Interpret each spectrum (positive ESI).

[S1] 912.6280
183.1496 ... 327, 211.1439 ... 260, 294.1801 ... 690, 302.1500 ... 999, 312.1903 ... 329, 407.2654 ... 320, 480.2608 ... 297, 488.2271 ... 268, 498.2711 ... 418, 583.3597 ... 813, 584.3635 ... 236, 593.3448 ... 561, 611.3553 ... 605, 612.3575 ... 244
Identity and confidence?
No confident match or formula. tR 240 s.

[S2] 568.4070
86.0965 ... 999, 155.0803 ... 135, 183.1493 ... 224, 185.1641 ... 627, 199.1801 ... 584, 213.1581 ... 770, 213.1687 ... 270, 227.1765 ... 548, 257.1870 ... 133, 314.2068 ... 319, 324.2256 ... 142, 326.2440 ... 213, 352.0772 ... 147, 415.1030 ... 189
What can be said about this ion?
Small ions: 86.0965 C5H12N+. tR 232 s.

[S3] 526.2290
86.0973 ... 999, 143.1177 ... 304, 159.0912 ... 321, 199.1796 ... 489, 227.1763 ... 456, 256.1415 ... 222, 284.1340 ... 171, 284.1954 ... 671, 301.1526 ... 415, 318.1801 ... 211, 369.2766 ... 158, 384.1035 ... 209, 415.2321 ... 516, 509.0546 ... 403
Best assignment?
Small ions: 86.0973 C5H12N+. tR 227 s.

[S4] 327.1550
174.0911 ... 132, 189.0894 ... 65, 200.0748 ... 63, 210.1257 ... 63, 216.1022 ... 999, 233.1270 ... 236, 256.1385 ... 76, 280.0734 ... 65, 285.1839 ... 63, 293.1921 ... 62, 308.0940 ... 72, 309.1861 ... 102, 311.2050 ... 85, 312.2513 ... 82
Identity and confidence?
Candidate ion formulas, none certain: C15H23N2O6+ (score 0.08, explains 38%). tR 239 s.

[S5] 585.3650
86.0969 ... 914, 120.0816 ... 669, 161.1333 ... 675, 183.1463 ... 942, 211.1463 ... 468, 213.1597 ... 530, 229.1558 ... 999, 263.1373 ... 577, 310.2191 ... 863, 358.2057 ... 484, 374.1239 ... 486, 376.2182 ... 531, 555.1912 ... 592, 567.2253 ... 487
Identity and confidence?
Best ion formula, uncertain: C27H49N6O8+. The call may need more than this one scan. tR 228 s.

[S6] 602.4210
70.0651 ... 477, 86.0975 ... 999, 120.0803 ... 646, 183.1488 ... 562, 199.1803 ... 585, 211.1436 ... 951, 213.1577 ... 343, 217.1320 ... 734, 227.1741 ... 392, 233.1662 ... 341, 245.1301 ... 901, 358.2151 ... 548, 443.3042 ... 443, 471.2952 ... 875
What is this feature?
Small ions: 120.0803 C8H10N+, 70.0651 C4H8N+. tR 238 s.

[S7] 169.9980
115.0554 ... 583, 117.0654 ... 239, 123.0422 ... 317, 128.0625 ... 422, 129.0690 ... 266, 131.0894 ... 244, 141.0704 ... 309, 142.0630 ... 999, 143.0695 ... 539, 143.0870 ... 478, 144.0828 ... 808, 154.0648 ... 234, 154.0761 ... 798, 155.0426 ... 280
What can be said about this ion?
Unknown. tR 234 s.

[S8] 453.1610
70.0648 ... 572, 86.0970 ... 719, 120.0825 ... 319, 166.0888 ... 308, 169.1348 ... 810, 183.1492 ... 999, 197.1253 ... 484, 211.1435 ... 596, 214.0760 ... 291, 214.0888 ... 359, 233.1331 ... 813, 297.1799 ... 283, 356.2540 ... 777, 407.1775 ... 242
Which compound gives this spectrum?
Small ions: 86.0970 C5H12N+, 70.0648 C4H8N+. tR 227 s.

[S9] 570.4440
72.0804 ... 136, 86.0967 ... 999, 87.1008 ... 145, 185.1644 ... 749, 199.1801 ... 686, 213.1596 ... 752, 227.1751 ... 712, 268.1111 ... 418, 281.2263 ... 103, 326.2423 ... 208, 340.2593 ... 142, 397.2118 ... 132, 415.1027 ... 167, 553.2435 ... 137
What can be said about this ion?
Small ions: 86.0967 C5H12N+, 72.0804 C4H10N+. tR 235 s.

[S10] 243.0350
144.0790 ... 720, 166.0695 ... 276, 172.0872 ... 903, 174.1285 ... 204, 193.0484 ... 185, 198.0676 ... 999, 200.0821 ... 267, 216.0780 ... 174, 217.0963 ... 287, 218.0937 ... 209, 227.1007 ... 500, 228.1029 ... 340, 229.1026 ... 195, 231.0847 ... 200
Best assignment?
Unassigned. tR 225 s.

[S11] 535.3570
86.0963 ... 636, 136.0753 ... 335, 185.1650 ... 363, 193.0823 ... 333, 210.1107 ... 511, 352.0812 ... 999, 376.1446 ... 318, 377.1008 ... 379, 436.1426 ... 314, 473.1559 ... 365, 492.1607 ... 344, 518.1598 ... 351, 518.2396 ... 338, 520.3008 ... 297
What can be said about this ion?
Small ions: 86.0963 C5H12N+. tR 232 s.

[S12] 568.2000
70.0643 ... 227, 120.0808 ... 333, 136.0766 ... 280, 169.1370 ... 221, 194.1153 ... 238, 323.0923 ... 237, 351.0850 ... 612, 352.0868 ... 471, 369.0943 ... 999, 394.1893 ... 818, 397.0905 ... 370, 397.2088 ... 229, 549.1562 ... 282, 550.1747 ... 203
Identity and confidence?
Small ions: 136.0766 C8H10NO+, 120.0808 C8H10N+. tR 244 s.

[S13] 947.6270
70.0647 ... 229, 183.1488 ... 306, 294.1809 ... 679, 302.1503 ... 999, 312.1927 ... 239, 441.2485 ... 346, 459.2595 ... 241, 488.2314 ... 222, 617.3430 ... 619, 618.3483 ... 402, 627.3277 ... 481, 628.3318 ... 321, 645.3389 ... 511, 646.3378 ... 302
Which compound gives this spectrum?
Small ions: 70.0647 C4H8N+. tR 246 s.

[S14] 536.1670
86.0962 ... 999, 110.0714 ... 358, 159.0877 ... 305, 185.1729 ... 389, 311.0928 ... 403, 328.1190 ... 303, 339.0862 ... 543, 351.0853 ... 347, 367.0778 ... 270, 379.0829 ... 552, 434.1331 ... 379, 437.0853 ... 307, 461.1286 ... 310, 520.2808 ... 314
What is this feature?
Small ions: 110.0714 C5H8N3+, 86.0962 C5H12N+. tR 230 s.

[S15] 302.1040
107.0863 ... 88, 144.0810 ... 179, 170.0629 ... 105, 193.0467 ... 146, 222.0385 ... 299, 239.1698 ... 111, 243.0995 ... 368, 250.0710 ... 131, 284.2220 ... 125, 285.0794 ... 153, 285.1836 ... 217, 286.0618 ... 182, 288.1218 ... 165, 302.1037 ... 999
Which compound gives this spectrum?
Small ions: 144.0810 C10H10N+, 107.0863 C8H11+. tR 222 s.

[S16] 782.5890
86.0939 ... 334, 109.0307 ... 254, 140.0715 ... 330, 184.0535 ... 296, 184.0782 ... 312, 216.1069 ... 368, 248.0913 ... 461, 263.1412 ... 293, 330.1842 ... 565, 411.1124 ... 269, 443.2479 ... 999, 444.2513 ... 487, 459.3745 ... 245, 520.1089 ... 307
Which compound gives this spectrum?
Small ions: 140.0715 C7H10NO2+. tR 241 s.

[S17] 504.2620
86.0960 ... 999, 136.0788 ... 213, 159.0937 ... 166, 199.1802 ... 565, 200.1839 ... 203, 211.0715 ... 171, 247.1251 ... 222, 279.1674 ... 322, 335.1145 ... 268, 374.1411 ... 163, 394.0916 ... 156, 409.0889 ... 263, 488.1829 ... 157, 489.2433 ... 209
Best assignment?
Best ion formula, uncertain: C28H34N5O4+. tR 227 s.

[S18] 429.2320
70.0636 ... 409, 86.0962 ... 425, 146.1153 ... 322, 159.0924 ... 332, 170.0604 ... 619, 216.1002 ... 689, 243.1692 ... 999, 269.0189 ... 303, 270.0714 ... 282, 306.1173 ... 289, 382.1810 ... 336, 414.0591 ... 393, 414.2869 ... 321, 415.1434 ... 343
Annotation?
Small ions: 159.0924 C10H11N2+, 86.0962 C5H12N+. tR 228 s.

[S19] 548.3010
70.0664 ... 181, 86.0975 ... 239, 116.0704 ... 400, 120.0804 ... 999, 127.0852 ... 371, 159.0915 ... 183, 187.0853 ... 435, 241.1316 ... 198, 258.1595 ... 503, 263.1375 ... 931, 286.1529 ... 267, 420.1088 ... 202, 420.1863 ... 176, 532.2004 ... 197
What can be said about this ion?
Small ions: 159.0915 C10H11N2+, 120.0804 C8H10N+, 116.0704 C5H10NO2+. tR 221 s.

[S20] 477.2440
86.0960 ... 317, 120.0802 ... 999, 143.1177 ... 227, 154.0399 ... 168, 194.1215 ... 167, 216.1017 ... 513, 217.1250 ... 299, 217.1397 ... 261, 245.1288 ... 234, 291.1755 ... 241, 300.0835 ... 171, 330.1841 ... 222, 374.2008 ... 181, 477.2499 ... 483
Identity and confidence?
Small ions: 86.0960 C5H12N+. tR 244 s.

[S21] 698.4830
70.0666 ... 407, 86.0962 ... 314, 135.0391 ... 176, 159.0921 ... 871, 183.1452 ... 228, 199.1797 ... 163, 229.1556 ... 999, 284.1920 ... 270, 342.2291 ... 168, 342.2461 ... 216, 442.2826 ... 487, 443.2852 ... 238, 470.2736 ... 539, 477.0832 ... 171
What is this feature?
Small ions: 159.0921 C10H11N2+, 86.0962 C5H12N+. tR 241 s.

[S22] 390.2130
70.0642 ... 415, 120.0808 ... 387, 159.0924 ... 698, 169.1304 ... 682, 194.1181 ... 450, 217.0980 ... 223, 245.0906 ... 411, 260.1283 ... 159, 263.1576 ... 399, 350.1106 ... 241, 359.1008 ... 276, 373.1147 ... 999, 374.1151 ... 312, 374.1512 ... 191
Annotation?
Small ions: 159.0924 C10H11N2+, 120.0808 C8H10N+. tR 225 s.

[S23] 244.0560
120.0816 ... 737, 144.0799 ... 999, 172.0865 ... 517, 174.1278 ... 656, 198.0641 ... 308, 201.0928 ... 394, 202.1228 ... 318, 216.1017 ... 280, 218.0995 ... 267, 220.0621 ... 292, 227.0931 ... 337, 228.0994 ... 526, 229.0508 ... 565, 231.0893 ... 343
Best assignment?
Unknown. tR 225 s.

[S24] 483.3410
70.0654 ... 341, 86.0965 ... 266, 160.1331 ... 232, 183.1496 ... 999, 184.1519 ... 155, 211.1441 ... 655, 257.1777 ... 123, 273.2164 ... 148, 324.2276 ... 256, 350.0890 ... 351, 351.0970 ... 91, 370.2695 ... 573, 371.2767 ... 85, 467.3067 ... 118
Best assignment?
Small ions: 86.0965 C5H12N+, 70.0654 C4H8N+. tR 247 s.

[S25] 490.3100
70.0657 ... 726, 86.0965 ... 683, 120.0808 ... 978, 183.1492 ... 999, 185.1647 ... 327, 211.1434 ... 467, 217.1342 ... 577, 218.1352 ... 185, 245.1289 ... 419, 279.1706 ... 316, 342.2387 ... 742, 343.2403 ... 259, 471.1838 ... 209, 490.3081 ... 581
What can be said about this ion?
Small ions: 120.0808 C8H10N+, 86.0965 C5H12N+, 70.0657 C4H8N+. tR 223 s.

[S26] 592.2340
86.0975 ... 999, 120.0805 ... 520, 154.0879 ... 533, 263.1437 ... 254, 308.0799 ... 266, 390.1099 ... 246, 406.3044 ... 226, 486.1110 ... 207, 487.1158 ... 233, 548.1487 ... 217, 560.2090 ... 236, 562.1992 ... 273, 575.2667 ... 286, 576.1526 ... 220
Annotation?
Mass differences fit CH4O to 560.2090. Small ions: 120.0805 C8H10N+. tR 230 s.

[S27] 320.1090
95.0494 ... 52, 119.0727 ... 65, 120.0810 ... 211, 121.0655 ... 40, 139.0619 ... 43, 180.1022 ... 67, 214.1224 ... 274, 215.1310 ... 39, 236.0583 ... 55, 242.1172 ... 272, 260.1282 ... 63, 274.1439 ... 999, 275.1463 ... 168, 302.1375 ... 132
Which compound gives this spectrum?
Small ions: 120.0810 C8H10N+, 95.0494 C6H7O+. tR 238 s.

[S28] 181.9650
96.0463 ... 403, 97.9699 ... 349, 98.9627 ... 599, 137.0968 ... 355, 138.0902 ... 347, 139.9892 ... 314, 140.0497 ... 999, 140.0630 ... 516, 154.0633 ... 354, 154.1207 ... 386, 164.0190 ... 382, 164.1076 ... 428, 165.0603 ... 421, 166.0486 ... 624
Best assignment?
No annotation. tR 224 s.

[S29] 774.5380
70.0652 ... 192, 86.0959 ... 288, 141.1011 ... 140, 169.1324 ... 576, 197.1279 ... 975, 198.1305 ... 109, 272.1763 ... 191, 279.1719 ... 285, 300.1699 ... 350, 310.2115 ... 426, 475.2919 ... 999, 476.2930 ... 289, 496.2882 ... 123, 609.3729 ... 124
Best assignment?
Small ions: 86.0959 C5H12N+, 70.0652 C4H8N+. tR 248 s.

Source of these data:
Sample origin: Lecanicillium psalliotae
Instrument: Xevo TQ MS
Strain: H35
Medium: oats
Title: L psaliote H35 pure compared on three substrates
